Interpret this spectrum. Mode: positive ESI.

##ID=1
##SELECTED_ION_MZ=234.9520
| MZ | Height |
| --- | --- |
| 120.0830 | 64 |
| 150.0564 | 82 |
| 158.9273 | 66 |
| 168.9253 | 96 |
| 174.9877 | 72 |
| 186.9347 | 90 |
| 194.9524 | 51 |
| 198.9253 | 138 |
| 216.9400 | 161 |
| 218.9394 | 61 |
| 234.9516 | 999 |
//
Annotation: Likely inorganic or metal-containing ion. Confidence 0.80. Observed at 1.7 min.

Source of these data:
Organism or sample type: Mus musculus
MS platform: maXis
Study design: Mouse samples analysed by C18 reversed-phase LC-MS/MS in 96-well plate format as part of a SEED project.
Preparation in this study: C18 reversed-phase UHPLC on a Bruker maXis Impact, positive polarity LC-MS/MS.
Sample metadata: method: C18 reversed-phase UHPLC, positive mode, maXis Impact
Study: SEED - select analysis files
Tags: SEED
Repository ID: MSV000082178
